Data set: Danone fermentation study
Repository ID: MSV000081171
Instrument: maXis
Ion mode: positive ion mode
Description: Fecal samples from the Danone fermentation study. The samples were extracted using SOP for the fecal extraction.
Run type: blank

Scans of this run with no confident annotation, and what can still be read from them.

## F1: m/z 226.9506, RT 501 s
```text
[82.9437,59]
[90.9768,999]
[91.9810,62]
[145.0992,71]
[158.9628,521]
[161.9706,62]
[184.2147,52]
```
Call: Reads as inorganic or metal-containing ion.

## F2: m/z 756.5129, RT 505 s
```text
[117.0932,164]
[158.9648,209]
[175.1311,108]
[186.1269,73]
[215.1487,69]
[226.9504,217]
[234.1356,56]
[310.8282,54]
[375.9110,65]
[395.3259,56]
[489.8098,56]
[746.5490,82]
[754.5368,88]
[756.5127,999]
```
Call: Ion formula probably C41H75NO9P+. This scan alone may not settle the call.

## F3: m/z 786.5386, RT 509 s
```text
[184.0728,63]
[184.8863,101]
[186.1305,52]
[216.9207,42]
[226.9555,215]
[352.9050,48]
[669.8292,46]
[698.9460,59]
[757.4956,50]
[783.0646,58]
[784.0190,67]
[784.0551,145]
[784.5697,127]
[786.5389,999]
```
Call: Ion formula probably C46H77NO7P+. This scan alone may not settle the call.

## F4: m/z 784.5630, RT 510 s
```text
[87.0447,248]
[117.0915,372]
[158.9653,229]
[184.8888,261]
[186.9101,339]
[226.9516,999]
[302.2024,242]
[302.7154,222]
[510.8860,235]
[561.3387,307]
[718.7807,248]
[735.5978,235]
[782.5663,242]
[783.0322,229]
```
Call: Small ions: 117.0915 C6H13O2+, 87.0447 C4H7O2+.

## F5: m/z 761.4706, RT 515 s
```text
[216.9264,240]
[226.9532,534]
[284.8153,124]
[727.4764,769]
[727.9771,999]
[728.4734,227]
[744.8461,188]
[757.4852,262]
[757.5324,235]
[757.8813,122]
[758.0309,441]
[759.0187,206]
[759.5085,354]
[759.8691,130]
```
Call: Ion formula probably C41H71NaO9P+. Another ion of the same compound would help confirm this. Much of the strong signal is not assigned to this ion.

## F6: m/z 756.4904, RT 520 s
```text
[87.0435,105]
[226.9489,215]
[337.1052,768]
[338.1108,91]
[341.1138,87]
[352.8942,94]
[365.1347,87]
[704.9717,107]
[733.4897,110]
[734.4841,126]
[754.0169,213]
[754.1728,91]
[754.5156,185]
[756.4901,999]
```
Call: Ion formula probably C40H70NO12+. This scan alone may not settle the call.

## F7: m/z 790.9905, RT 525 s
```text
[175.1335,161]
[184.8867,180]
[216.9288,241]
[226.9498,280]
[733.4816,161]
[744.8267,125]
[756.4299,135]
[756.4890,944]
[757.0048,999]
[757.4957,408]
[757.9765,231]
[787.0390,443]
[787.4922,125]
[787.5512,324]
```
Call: Losses from the precursor: H2S to 757.0048.

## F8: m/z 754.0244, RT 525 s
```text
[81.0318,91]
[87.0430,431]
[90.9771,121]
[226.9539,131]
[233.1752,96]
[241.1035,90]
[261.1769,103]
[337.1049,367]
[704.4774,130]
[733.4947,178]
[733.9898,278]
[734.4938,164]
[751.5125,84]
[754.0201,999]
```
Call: Small ions: 87.0430 C4H7O2+.

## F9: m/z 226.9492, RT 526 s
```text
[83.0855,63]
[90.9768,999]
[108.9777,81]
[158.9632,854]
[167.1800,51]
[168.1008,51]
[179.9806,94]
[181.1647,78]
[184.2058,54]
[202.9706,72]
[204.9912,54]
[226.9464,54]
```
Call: Reads as inorganic or metal-containing ion. This scan alone may not settle the call.

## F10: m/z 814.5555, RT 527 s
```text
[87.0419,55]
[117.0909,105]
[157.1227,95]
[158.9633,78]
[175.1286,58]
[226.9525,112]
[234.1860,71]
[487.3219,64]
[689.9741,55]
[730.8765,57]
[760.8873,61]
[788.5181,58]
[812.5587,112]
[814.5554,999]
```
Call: Ion formula probably C42H82NNaO10P+. This scan alone may not settle the call.

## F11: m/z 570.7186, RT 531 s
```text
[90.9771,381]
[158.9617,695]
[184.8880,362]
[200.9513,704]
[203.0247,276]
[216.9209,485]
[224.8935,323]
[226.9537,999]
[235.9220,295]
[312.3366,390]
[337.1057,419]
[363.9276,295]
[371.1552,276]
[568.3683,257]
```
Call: Reads as inorganic or metal-containing ion.

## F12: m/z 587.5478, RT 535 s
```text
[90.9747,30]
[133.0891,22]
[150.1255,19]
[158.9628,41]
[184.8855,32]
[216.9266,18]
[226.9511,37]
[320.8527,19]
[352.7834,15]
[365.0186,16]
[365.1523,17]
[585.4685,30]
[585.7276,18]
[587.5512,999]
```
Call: Reads as inorganic or metal-containing ion.

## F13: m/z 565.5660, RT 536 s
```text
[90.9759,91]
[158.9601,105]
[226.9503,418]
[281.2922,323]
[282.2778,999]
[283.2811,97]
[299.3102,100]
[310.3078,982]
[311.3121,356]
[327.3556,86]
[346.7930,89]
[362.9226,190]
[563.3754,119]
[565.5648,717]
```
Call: Composition C36H73N2O2+; not identified further. This scan alone may not settle the call.

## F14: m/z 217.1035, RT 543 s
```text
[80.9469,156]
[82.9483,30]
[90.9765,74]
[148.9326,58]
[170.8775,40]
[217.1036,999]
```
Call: Reads as inorganic or metal-containing ion.

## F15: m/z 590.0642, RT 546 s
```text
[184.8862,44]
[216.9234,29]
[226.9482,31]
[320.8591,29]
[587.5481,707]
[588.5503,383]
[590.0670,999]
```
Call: Reads as inorganic or metal-containing ion. This scan alone may not settle the call.
